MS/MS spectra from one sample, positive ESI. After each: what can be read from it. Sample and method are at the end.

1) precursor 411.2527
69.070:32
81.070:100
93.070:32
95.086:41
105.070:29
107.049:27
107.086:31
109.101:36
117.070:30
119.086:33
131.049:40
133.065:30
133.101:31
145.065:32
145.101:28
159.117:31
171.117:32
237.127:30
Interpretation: Small ions: 171.117 C13H15+, 159.117 C12H15+, 145.101 C11H13+, 133.101 C10H13+, 119.086 C9H11+, 117.070 C9H9+, 109.101 C8H13+, 107.086 C8H11+, 107.049 C7H7O+, 105.070 C8H9+, 93.070 C7H9+. Retention 3161 s.

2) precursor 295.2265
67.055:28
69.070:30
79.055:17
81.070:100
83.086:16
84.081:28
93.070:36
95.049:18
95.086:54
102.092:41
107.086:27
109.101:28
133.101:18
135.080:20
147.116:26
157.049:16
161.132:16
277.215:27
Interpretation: Small ions: 161.132 C12H17+, 147.116 C11H15+, 135.080 C9H11O+, 133.101 C10H13+, 109.101 C8H13+, 107.086 C8H11+, 102.092 C5H12NO+, 95.086 C7H11+, 95.049 C6H7O+, 93.070 C7H9+. Retention 3152 s.

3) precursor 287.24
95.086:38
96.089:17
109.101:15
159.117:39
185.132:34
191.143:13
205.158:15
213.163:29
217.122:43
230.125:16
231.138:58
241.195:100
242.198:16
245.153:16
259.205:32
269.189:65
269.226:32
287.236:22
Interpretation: No annotation. Retention 3154 s.

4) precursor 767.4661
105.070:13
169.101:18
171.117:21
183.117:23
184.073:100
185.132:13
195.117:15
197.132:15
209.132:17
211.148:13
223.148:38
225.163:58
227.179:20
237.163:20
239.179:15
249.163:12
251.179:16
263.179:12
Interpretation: Small ions: 171.117 C13H15+, 169.101 C13H13+, 105.070 C8H9+. Retention 3165 s.

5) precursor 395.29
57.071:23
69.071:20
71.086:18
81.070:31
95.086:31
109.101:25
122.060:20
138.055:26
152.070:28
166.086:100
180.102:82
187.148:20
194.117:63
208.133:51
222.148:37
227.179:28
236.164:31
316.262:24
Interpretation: Small ions: 166.086 C9H12NO2+, 152.070 C8H10NO2+, 138.055 C7H8NO2+, 122.060 C7H8NO+, 109.101 C8H13+, 95.086 C7H11+. Retention 3150 s.

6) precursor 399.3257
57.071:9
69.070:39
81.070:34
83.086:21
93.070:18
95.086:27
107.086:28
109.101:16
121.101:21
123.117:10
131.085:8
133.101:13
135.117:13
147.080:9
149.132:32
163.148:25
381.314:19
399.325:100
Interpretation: Small ions: 163.148 C12H19+, 149.132 C11H17+, 135.117 C10H15+, 133.101 C10H13+, 131.085 C10H11+, 123.117 C9H15+, 121.101 C9H13+, 109.101 C8H13+, 107.086 C8H11+, 95.086 C7H11+, 93.070 C7H9+. Retention 3164 s.

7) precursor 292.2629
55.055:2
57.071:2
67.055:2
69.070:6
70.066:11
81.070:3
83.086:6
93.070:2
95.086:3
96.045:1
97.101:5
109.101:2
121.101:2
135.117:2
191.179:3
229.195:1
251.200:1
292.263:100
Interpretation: Small ions: 135.117 C10H15+, 121.101 C9H13+, 109.101 C8H13+, 97.101 C7H13+, 96.045 C5H6NO+, 95.086 C7H11+, 93.070 C7H9+. Retention 3160 s.

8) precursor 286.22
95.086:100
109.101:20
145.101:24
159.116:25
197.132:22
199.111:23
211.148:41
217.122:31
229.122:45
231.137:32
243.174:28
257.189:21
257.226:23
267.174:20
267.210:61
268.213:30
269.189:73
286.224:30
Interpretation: Small ions: 109.101 C8H13+, 95.086 C7H11+. Retention 3164 s.

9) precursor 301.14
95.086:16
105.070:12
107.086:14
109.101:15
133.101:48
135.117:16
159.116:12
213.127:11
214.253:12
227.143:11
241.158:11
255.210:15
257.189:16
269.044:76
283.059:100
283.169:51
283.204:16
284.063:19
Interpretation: Small ions: 159.116 C12H15+, 135.117 C10H15+, 133.101 C10H13+, 109.101 C8H13+, 107.086 C8H11+, 105.070 C8H9+, 95.086 C7H11+. Retention 3170 s.

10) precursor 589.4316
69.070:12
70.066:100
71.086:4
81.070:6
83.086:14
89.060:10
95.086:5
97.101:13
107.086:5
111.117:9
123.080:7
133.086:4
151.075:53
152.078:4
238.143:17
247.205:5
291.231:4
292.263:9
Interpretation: Small ions: 123.080 C8H11O+, 111.117 C8H15+, 107.086 C8H11+, 97.101 C7H13+, 95.086 C7H11+, 89.060 C4H9O2+. Retention 3162 s.

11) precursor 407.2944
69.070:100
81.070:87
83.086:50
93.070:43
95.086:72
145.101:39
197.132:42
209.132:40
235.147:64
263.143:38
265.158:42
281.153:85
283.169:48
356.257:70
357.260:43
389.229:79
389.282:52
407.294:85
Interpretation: Small ions: 145.101 C11H13+, 95.086 C7H11+, 93.070 C7H9+. Retention 3151 s.

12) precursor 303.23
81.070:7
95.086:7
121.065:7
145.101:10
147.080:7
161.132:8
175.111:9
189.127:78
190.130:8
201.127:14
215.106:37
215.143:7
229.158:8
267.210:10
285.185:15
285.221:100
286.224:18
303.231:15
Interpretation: Small ions: 161.132 C12H17+, 147.080 C10H11O+, 145.101 C11H13+, 121.065 C8H9O+, 95.086 C7H11+. Retention 3157 s.

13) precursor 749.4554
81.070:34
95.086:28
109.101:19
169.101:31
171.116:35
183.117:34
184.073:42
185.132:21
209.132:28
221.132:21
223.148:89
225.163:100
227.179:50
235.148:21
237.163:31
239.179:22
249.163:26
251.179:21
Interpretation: Small ions: 171.116 C13H15+, 169.101 C13H13+, 109.101 C8H13+, 95.086 C7H11+. Retention 3158 s.

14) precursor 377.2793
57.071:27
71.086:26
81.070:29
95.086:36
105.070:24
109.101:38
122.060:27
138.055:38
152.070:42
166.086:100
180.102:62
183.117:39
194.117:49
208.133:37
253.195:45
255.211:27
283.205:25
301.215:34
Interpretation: Small ions: 166.086 C9H12NO2+, 152.070 C8H10NO2+, 138.055 C7H8NO2+, 122.060 C7H8NO+, 109.101 C8H13+, 105.070 C8H9+, 95.086 C7H11+. Retention 3150 s.

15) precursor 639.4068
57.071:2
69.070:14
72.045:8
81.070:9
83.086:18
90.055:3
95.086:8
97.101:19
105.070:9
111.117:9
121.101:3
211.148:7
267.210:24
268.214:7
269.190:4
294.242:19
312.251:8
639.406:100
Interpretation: Small ions: 121.101 C9H13+, 111.117 C8H15+, 105.070 C8H9+, 97.101 C7H13+, 95.086 C7H11+. Retention 3169 s.

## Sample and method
Sample origin: Aspergillus wentii
Instrument: Q Exactive
Project: FAC-MS A terreus
